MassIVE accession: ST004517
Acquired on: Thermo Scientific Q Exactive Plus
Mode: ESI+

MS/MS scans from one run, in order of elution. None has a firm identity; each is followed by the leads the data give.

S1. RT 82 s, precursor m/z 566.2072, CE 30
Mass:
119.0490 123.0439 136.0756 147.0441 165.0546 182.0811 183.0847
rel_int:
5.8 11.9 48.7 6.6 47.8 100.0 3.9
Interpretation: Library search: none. No confident formula. Fragments with one fitting formula: 136.0756 C8H10NO+, 123.0439 C7H7O2+. Possible markers: 136.0756 (tyrosine immonium).

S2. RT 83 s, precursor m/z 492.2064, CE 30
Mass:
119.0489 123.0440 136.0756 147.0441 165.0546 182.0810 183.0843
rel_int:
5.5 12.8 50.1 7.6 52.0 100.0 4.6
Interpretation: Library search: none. No confident formula. Fragments with one fitting formula: 136.0756 C8H10NO+, 123.0440 C7H7O2+. Possible markers: 136.0756 (tyrosine immonium).

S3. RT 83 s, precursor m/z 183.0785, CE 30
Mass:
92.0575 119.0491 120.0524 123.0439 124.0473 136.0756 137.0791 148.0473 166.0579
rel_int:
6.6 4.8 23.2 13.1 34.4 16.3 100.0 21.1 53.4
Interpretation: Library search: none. No confident formula. The spectrum may be mixed.

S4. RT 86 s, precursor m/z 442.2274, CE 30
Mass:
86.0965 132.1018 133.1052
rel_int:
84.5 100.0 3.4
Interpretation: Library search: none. Tentative formulas, best first: C18H36NO11+ (score 0.77, explains 87%); C22H36NO6S+ (score 0.15, explains 94%). Fragments with one fitting formula: 132.1018 C6H14NO2+, 86.0965 C5H12N+. Possible markers: 86.0965 (leucine or isoleucine immonium).

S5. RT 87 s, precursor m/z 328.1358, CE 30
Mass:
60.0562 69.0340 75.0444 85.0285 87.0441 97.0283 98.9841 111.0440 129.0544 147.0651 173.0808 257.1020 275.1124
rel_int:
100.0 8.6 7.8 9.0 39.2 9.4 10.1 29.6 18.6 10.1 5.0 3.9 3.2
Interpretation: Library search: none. No confident formula. Fragments with one fitting formula: 111.0440 C6H7O2+, 97.0283 C5H5O2+, 87.0441 C4H7O2+, 85.0285 C4H5O2+, 75.0444 C3H7O2+, 69.0340 C4H5O+. The spectrum may be mixed.

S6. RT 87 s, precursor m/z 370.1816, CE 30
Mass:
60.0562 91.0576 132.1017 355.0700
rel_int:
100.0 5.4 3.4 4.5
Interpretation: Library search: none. Tentative formulas, best first: C13H28N3O9+ (score 0.18, explains 70%).

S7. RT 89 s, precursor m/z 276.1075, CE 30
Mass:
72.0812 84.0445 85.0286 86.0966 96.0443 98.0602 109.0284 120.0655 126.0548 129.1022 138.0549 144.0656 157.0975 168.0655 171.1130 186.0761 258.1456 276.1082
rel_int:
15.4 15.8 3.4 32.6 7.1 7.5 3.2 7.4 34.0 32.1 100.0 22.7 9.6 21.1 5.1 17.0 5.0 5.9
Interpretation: [M+H-H2O]+ of C11H19NO8; best candidate, uncertain: N-Acetylmuramic Acid, CC(=O)NC1C(O)OC(CO)C(O)C1OC(C)C(=O)O.
Possible structures (probability): N-Acetylmuramic Acid, CC(=O)NC1C(O)OC(CO)C(O)C1OC(C)C(=O)O as [M+H-H2O]+: 0.68 | CC(O)=NC1C2OCC(O2)C(O)C1OC(C)C(=O)O as [M+H]+: 0.18 | none of these: 0.14
Fragment ions: 276.1082: precursor | 186.0761: C8H12NO4+ | 168.0655: C8H10NO3+ | 144.0656: C6H10NO3+ | 138.0549: C7H8NO2+ | 126.0548: C6H8NO2+ | 120.0655: C4H10NO3+ | 98.0602: C5H8NO+ | 96.0443: C5H6NO+ | 86.0966: C5H12N+ | 84.0445: C4H6NO+ | 72.0812: C4H10N+

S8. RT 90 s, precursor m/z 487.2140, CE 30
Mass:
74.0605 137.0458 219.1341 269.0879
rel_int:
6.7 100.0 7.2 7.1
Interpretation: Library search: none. Tentative formulas, best first: C19H31N6O9+ (score 0.22, explains 92%). Fragments with one fitting formula: 137.0458 C5H5N4O+, 74.0605 C3H8NO+.

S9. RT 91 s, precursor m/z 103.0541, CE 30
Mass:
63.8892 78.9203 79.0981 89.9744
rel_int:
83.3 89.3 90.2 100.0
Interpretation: Ion formula probably C8H7+. Possibly formed in the source. Much of the strong signal is not assigned to this ion.

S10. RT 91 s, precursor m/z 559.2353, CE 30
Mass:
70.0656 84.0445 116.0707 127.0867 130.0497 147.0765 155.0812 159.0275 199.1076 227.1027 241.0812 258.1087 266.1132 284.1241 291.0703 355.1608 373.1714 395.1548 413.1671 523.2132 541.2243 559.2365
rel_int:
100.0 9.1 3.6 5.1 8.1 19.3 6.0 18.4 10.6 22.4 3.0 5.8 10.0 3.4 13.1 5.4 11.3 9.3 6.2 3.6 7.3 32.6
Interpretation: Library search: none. Tentative formulas, best first: C22H35N6O11+ (score 0.11, explains 100%). Fragments with one fitting formula: 147.0765 C5H11N2O3+, 130.0497 C5H8NO3+, 127.0867 C6H11N2O+, 84.0445 C4H6NO+, 70.0656 C4H8N+. Possible markers: 70.0656 (proline immonium).

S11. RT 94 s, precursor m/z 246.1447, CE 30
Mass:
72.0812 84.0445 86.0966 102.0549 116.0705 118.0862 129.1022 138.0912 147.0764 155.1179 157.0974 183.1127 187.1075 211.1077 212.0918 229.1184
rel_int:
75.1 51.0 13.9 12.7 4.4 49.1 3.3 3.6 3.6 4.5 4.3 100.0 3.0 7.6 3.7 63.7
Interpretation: [M+NH4]+ of C10H16N2O4; a weak lead is Pyroglutamylvaline, CC(C)C(NC(=O)C1CCC(=O)N1)C(=O)O or something close to it. Class: Carboxylic acids and derivatives.
Possible structures for C10H16N2O4 [M+NH4]+ (probability): Pyroglutamylvaline, CC(C)C(NC(=O)C1CCC(=O)N1)C(=O)O: 0.52 | none of these: 0.48
Fragment ions: 229.1184: C10H17N2O4+ | 211.1077: C10H15N2O3+ | 183.1127: C9H15N2O2+ | 157.0974: C7H13N2O2+ | 155.1179: C8H15N2O+ | 118.0862: C5H12NO2+ | 116.0705: C5H10NO2+ | 102.0549: C4H8NO2+ | 86.0966: C5H12N+ | 84.0445: C4H6NO+ | 72.0812: C4H10N+

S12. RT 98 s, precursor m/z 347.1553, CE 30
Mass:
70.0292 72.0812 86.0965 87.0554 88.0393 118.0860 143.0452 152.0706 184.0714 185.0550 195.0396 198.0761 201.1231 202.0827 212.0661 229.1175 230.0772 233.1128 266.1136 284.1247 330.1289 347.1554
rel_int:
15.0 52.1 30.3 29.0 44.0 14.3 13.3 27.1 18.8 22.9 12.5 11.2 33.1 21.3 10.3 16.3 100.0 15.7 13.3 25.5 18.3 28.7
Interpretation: [M+H]+ of C13H22N4O7; a weak lead is Asn-Asp-Val, CC(C)C(NC(=O)C(CC(=O)O)NC(=O)C(N)CC(N)=O)C(=O)O or something close to it.
Possible structures for C13H22N4O7 [M+H]+ (probability): Asn-Asp-Val, CC(C)C(NC(=O)C(CC(=O)O)NC(=O)C(N)CC(N)=O)C(=O)O: 0.28 | Asp-Asn-Val, CC(C)C(NC(=O)C(CC(N)=O)NC(=O)C(N)CC(=O)O)C(=O)O: 0.04 | none of these: 0.68
Fragment ions: 347.1554: precursor | 330.1289: C13H20N3O7+ | 284.1247: C12H18N3O5+ | 266.1136: C12H16N3O4+ | 233.1128: C9H17N2O5+ | 230.0772: C8H12N3O5+ | 229.1175: C10H17N2O4+ | 212.0661: C8H10N3O4+ | 202.0827: C7H12N3O4+ | 201.1231: C9H17N2O3+ | 198.0761: C9H12NO4+ | 185.0550: C7H9N2O4+ | 184.0714: C7H10N3O3+ | 152.0706: C8H10NO2+ | 143.0452: C5H7N2O3+ | 118.0860: C5H12NO2+ | 88.0393: C3H6NO2+ | 87.0554: C3H7N2O+ | 86.0965: C5H12N+ | 72.0812: C4H10N+ | 70.0292: C3H4NO+

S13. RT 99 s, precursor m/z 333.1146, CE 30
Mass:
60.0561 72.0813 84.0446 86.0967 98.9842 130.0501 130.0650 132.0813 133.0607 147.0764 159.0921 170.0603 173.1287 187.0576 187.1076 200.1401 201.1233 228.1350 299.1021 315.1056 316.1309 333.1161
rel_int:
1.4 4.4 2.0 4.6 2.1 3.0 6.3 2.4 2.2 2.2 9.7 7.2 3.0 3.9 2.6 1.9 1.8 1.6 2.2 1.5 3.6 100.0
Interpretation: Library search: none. Tentative formulas, best first: C12H22N4O3PS+ (score 0.28, explains 83%). Losses from the precursor: C6H10O4 to 187.0576. Fragments with one fitting formula: 132.0813 C9H10N+, 130.0650 C9H8N+, 130.0501 C5H8NO3+, 86.0967 C5H12N+, 84.0446 C4H6NO+, 72.0813 C4H10N+. Possible markers: 130.0650 (indole methylene), 86.0967 (leucine or isoleucine immonium), 84.0446 (glutamate or glutamine fragment).

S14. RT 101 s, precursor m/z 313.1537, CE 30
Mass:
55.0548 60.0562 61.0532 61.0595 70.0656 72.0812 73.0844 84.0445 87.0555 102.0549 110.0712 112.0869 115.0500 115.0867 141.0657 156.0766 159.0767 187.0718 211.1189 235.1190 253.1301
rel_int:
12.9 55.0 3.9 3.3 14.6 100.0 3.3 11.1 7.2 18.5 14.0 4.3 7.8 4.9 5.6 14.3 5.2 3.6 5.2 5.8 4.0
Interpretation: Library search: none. No confident formula. Fragments with one fitting formula: 159.0767 C6H11N2O3+, 141.0657 C6H9N2O2+, 115.0500 C4H7N2O2+, 110.0712 C5H8N3+, 102.0549 C4H8NO2+, 87.0555 C3H7N2O+, 84.0445 C4H6NO+, 72.0812 C4H10N+, 70.0656 C4H8N+, 55.0548 C4H7+.

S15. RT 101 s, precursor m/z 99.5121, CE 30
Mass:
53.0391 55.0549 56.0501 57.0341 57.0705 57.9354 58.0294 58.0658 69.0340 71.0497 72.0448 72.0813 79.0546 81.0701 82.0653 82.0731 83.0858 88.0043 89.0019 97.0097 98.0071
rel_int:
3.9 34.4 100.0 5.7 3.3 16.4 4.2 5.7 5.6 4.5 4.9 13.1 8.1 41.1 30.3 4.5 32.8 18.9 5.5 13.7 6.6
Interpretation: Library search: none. No confident formula. The spectrum may be mixed.

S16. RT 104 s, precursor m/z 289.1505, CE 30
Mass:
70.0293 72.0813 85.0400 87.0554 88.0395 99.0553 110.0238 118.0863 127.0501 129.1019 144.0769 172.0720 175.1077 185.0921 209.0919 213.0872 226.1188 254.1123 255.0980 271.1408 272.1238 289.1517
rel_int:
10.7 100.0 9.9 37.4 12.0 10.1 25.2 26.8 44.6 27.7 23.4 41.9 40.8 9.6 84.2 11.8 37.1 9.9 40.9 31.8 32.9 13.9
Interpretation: [M+H]+ of C11H20N4O5; probably Asn-Gly-Val, CC(C)C(NC(=O)CNC(=O)C(N)CC(N)=O)C(=O)O or a near isomer.
Possible structures for C11H20N4O5 [M+H]+ (probability): Asn-Gly-Val, CC(C)C(NC(=O)CNC(=O)C(N)CC(N)=O)C(=O)O: 0.74 | none of these: 0.26
Fragment ions: 289.1517: precursor | 272.1238: C11H18N3O5+ | 271.1408: C11H19N4O4+ | 254.1123: C11H16N3O4+ | 226.1188: C10H16N3O3+ | 213.0872: C9H13N2O4+ | 209.0919: C10H13N2O3+ | 185.0921: C8H13N2O3+ | 175.1077: C7H15N2O3+ | 172.0720: C6H10N3O3+ | 144.0769: C5H10N3O2+ | 129.1019: C6H13N2O+ | 127.0501: C5H7N2O2+ | 118.0863: C5H12NO2+ | 110.0238: C5H4NO2+ | 99.0553: C4H7N2O+ | 88.0395: C3H6NO2+ | 87.0554: C3H7N2O+ | 85.0400: C3H5N2O+ | 72.0813: C4H10N+ | 70.0293: C3H4NO+

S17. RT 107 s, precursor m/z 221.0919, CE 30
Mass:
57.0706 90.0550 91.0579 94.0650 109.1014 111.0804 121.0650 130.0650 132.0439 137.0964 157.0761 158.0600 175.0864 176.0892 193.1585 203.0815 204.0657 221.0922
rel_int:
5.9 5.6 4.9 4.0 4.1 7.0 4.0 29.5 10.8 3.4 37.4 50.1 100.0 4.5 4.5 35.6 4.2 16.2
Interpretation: [M+H]+ of C11H12N2O3; best candidate, uncertain: Oxindolylalanine, NC(CC1C(=O)Nc2ccccc21)C(=O)O.
Possible structures for C11H12N2O3 [M+H]+ (probability): Oxindolylalanine, NC(CC1C(=O)Nc2ccccc21)C(=O)O: 0.61 | O=C(O)C1CC2c3ccccc3NOC2N1: 0.04 | 2-(3-amino-2-oxo-3,4-dihydro-1H-quinolin-4-yl)acetic acid, NC1C(=O)Nc2ccccc2C1CC(=O)O: 0.04 | O=C(O)C1CC2(O)c3ccccc3NC2N1: 0.03 | none of these: 0.28
Fragment ions: 221.0922: precursor | 204.0657: C11H10NO3+ | 203.0815: C11H11N2O2+ | 175.0864: C10H11N2O+ | 158.0600: C10H8NO+ | 157.0761: C10H9N2+ | 132.0439: C8H6NO+ | 130.0650: C9H8N+ | 111.0804: C7H11O+ | 109.1014: C8H13+ | 94.0650: C6H8N+ | 90.0550: C3H8NO2+ | 57.0706: C4H9+

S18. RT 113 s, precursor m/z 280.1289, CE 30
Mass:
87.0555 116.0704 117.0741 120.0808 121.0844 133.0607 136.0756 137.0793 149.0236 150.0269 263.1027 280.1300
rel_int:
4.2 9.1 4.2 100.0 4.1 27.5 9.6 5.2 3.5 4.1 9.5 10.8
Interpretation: [M+H]+ of C13H17N3O4; a weak lead is Phe-Asn, NC(=O)CC(NC(=O)C(N)Cc1ccccc1)C(=O)O or something close to it.
Possible structures for C13H17N3O4 [M+H]+ (probability): Phe-Asn, NC(=O)CC(NC(=O)C(N)Cc1ccccc1)C(=O)O: 0.69 | none of these: 0.31
Fragment ions: 280.1300: precursor | 263.1027: C13H15N2O4+ | 136.0756: C8H10NO+ | 133.0607: C4H9N2O3+ | 120.0808: C8H10N+ | 116.0704: C5H10NO2+ | 87.0555: C3H7N2O+

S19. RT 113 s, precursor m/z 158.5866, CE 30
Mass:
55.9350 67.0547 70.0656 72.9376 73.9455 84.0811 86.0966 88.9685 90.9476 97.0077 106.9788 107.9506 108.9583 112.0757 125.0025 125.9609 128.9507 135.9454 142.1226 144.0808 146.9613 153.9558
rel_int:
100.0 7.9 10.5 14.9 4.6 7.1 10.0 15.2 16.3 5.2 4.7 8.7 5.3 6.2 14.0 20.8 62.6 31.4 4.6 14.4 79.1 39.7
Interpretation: Reads as inorganic or metal-containing ion. The spectrum may be mixed.

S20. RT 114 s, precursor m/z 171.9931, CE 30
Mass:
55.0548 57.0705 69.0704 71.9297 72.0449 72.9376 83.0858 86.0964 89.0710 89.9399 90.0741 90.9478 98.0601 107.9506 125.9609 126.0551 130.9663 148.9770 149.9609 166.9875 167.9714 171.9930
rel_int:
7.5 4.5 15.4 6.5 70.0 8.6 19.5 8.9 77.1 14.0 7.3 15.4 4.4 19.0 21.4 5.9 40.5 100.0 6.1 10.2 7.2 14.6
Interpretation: Reads as iron adduct ion (FeC4H8N2O2+).

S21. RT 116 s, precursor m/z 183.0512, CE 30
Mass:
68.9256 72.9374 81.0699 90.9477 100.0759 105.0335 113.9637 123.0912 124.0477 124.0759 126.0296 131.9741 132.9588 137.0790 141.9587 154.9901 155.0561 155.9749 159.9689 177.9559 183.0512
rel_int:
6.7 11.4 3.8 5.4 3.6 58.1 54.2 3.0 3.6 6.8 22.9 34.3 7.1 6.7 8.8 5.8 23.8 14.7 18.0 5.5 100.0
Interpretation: The ion is C6H7N4O3+. The spectrum may be mixed.

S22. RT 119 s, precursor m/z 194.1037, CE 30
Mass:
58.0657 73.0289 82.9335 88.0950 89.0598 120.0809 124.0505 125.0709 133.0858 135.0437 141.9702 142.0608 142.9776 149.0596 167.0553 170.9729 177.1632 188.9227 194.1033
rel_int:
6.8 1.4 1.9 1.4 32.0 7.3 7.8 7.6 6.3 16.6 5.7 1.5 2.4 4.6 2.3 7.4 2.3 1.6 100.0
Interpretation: Ion formula probably C8H12N5O+. The call may need more than this one scan.
